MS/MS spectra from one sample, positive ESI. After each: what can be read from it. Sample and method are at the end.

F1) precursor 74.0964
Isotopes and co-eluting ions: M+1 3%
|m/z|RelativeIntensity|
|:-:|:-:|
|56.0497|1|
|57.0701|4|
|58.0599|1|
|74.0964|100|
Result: Composition C4H12N+; not identified further. This scan alone may not settle the call. tR 178 s. Energy setting: 57.
Peaks: 57.0701 = C4H9+ loss of NH3; 74.0964 = C4H12N+ (precursor)

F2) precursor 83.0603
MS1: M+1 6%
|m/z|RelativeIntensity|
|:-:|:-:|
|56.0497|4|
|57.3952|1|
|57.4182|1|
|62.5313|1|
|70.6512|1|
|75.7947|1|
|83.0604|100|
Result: Composition C4H7N2+; not identified further. This scan alone may not settle the call. tR 177 s. Energy setting: 57.

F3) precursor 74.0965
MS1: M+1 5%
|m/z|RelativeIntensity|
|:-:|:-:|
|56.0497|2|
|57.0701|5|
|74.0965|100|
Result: Composition C4H12N+; not identified further. tR 165 s. Energy setting: 57.
Peaks: 57.0701 = C4H9+ loss of NH3; 74.0965 = C4H12N+ (precursor)

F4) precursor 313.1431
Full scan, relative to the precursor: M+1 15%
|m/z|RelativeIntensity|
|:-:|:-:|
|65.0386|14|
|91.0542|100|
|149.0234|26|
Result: [M+H]+ of C19H20O4; probably Benzyl butyl phthalate, CCCCOC(=O)c1ccccc1C(=O)OCc1ccccc1 or a near isomer. tR 158 s. Energy setting: 57.
Peaks: 65.0386 = C5H5+; 91.0542 = C7H7+; 149.0234 = C8H5O3+
Chance of each structure for C19H20O4 [M+H]+: Benzyl butyl phthalate, CCCCOC(=O)c1ccccc1C(=O)OCc1ccccc1: 0.85; other: 0.15

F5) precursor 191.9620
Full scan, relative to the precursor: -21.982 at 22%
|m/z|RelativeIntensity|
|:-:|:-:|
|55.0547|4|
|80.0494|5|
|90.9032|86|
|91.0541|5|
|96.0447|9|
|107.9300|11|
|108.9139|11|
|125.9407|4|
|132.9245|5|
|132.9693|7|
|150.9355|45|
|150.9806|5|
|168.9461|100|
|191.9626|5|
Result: Likely inorganic or metal-containing ion. tR 159 s. Energy setting: 57.

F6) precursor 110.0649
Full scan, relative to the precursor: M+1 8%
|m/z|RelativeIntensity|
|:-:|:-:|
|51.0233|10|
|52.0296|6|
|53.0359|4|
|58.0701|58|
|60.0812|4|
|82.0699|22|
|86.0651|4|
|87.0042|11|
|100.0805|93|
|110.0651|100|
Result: Mass differences fit CO to 82.0699. tR 172 s. Energy setting: 57.

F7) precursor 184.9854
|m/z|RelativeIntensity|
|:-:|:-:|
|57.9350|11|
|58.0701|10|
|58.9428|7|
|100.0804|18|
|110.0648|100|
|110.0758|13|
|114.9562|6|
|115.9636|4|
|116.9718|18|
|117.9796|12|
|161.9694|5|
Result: Likely inorganic or metal-containing ion. This scan alone may not settle the call. The spectrum may be mixed. tR 170 s. Energy setting: 57.

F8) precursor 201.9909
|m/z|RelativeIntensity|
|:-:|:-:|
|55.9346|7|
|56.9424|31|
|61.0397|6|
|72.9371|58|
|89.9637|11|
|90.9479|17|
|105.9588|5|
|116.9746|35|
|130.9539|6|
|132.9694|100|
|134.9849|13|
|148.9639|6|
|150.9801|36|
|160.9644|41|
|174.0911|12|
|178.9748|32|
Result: Likely inorganic or metal-containing ion. tR 159 s. Energy setting: 57.

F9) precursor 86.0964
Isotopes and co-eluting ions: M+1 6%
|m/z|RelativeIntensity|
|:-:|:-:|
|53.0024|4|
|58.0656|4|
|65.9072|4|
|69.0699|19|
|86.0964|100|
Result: C5H12N+; most likely C5H11N as [M+H]+. No structure assigned. tR 161 s. Energy setting: 57.
Peaks: 58.0656 = C3H8N+ loss of C2H4; 69.0699 = C5H9+ loss of NH3; 86.0964 = C5H12N+ (precursor)
Chance of each structure for C5H11N [M+H]+: Piperidine, C1CCNCC1: 0.14; 3-methylbutan-2-imine, CC(=N)C(C)C: 0.07; 3-methylbutan-1-imine, CC(C)CC=N: 0.05; 3-methylbut-3-en-2-amine, C=C(C)C(C)N: 0.04; other: 0.70

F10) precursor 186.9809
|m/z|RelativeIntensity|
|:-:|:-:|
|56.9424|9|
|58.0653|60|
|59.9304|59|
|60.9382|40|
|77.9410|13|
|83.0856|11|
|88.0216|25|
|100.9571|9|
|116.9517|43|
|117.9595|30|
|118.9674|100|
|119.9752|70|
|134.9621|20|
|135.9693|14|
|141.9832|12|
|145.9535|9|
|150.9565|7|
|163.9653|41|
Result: Likely inorganic or metal-containing ion. tR 155 s. Energy setting: 57.

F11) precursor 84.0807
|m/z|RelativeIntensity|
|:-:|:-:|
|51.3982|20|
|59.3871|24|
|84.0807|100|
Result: Composition C5H10N+; not identified further. This scan alone may not settle the call. tR 158 s. Energy setting: 57.

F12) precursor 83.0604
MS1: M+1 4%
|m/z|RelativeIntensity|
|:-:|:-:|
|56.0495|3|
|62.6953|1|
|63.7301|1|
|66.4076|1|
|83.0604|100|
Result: Composition C4H7N2+; not identified further. This scan alone may not settle the call. tR 154 s. Energy setting: 57.

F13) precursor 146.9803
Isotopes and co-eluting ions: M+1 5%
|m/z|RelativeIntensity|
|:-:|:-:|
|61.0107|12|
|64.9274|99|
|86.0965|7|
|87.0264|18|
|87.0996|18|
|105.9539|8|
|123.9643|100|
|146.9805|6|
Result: Likely inorganic or metal-containing ion. tR 156 s. Energy setting: 57.

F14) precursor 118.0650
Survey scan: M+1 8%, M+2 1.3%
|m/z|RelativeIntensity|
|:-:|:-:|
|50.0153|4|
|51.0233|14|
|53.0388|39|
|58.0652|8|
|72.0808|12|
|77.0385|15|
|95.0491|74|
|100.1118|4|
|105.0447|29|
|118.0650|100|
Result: Composition C8H8N+; not identified further. tR 175 s. Energy setting: 57.

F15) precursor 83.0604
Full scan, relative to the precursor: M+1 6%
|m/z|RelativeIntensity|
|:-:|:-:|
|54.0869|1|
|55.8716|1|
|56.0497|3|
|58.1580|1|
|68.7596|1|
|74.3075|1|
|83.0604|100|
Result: Composition C4H7N2+; not identified further. This scan alone may not settle the call. tR 172 s. Energy setting: 57.

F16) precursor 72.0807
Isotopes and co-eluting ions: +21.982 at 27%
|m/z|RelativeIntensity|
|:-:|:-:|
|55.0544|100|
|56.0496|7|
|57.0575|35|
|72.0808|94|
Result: C4H10N+; most likely C4H9N as [M+H]+. No structure assigned. tR 174 s. Energy setting: 57.
Peaks: 55.0544 = C4H7+ loss of NH3; 56.0496 = C3H6N+ loss of CH4; 72.0808 = C4H10N+ (precursor)
Chance of each structure: Pyrrolidine, C1CCNC1 as [M+H]+: 0.12; 1-amino-2-methylpropan-2-ol, CC(C)(O)CN as [M+H-H2O]+: 0.05; other: 0.83

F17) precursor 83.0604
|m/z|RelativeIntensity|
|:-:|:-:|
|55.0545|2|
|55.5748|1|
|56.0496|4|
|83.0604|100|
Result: C4H7N2+; most likely C4H6N2 as [M+H]+. No structure assigned. tR 163 s. Energy setting: 57.
Peaks: 56.0496 = C3H6N+ loss of HCN; 83.0604 = C4H7N2+ (precursor)
Chance of each structure for C4H6N2 [M+H]+: Fomepizole, Cc1cn[nH]c1: 0.35; 4-methylimidazole, Cc1cnc[nH]1: 0.05; N-methylpyrazole, Cn1cccn1: 0.04; 5-methyl-1H-pyrazole, Cc1ccn[nH]1: 0.03; 1-Methylimidazole, Cn1ccnc1: 0.03; other: 0.50

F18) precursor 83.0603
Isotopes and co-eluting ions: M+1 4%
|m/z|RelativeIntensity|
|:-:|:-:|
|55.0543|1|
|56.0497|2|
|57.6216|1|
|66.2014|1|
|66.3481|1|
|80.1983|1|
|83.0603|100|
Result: C4H7N2+; most likely C4H6N2 as [M+H]+. No structure assigned. tR 158 s. Energy setting: 57.

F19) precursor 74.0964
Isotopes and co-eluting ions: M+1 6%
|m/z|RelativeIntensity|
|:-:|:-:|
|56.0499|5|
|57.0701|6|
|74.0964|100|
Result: Composition C4H12N+; not identified further. tR 156 s. Energy setting: 57.
Peaks: 57.0701 = C4H9+ loss of NH3; 74.0964 = C4H12N+ (precursor)

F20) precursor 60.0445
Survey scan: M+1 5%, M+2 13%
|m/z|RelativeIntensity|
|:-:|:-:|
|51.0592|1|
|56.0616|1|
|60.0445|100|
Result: Composition C2H6NO+; not identified further. May be an in-source fragment. tR 170 s. Energy setting: 57.

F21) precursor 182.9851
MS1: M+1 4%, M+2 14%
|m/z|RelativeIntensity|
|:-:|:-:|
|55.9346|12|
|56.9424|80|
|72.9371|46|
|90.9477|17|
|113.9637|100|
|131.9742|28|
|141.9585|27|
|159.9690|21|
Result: Likely inorganic or metal-containing ion. tR 150 s. Energy setting: 57.

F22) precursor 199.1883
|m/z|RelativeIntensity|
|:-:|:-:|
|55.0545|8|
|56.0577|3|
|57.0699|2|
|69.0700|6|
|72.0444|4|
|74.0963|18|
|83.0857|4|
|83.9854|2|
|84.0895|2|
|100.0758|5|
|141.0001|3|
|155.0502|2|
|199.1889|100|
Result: Tentatively Azacyclotridecan-2-one, O=C1CCCCCCCCCCCN1 (C12H23NO, [M+H]+). The selected precursor is its M+1 isotope peak. tR 175 s. Energy setting: 57.

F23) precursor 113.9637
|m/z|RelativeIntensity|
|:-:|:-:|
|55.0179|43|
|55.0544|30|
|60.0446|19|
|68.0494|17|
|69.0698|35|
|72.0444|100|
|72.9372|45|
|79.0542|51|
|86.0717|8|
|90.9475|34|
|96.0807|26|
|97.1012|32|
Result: Likely iron adduct ion: FeC2H4NO+. This scan alone may not settle the call. The spectrum may be mixed. tR 163 s. Energy setting: 57.

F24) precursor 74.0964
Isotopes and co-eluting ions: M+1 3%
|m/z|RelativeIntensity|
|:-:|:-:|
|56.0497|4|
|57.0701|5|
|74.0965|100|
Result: Composition C4H12N+; not identified further. Class: Organonitrogen compounds. May be an in-source fragment. tR 151 s. Energy setting: 57.
Peaks: 57.0701 = C4H9+ loss of NH3; 74.0965 = C4H12N+ (precursor)

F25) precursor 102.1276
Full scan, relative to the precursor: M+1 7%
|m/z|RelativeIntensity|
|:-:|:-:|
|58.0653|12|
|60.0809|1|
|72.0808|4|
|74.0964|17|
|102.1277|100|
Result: [M+H]+ of C6H15N, probably Triethylamine, CCN(CC)CC. Class: Organonitrogen compounds. tR 176 s. Energy setting: 57.
Peaks: 58.0653 = C3H8N+ loss of C3H8; 60.0809 = C3H10N+ loss of C3H6; 72.0808 = C4H10N+ loss of C2H6; 74.0964 = C4H12N+ loss of C2H4; 102.1277 = C6H16N+ (precursor)
Chance of each structure for C6H15N [M+H]+: Triethylamine, CCN(CC)CC: 0.77; other: 0.23

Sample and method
Organism: Homo sapiens
Instrument: Thermo Q Exactive HF hybrid Orbitrap
Sample metadata: material: A549 cells; treatment: mock infection (DMEM only); time: 4 days; strain: A549; genotype: Human
Study: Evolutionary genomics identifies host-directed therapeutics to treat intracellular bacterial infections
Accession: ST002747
